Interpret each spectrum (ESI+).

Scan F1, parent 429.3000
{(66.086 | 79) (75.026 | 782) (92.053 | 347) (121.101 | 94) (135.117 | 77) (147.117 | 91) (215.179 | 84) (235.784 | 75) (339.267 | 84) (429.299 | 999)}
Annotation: Low-mass fragments fit 147.117 C11H15+, 135.117 C10H15+, 121.101 C9H13+. Formula: undetermined. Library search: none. Eluted at 5.9 min.

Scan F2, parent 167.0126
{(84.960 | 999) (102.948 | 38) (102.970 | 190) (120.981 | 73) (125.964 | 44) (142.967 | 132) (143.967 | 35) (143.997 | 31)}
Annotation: Likely inorganic or metal-containing ion. Eluted at 6.0 min.

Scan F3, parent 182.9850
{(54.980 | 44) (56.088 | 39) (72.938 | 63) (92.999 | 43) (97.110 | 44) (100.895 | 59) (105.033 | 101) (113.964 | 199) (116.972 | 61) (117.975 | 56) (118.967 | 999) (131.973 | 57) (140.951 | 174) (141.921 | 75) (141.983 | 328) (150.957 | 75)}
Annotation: Likely inorganic or metal-containing ion. Eluted at 6.0 min.

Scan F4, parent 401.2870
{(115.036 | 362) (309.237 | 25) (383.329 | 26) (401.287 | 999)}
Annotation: C20H42NaO6+; most likely C20H42O6 as [M+Na]+. No structure assigned. Eluted at 6.0 min.
Peaks:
401.287 C20H42NaO6+ precursor
115.036 C3H8NaO3+

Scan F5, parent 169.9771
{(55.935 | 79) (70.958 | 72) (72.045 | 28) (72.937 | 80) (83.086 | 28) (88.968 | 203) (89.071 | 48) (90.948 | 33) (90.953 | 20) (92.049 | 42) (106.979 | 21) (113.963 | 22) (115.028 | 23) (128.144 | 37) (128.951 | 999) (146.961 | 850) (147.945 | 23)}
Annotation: Likely inorganic or metal-containing ion. Eluted at 6.1 min.

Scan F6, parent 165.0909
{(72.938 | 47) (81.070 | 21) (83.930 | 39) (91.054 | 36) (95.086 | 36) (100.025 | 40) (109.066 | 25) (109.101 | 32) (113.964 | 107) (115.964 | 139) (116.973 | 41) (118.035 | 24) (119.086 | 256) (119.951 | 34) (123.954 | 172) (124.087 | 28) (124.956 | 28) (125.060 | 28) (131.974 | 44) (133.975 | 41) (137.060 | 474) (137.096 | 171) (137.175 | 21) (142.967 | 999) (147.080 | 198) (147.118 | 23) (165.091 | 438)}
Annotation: C10H13O2+; most likely C10H12O2 as [M+H]+. No structure assigned. Eluted at 6.1 min.

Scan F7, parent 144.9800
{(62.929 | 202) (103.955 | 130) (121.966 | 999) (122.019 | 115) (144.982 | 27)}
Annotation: Likely inorganic or metal-containing ion. Eluted at 6.2 min.

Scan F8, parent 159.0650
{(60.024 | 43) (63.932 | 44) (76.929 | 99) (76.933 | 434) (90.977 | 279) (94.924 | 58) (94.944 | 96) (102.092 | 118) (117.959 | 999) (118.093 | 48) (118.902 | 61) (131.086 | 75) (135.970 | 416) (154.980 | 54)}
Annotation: Likely inorganic or metal-containing ion. Eluted at 6.2 min.

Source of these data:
Species: Rattus
Acquired on: Q Exactive
Preparation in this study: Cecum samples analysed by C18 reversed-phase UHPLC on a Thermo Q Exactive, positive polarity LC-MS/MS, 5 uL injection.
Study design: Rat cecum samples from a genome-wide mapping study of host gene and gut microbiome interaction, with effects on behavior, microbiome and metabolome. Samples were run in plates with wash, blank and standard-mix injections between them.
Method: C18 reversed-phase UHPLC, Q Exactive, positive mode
Material: cecum
Title: SEED - Rat Cecum
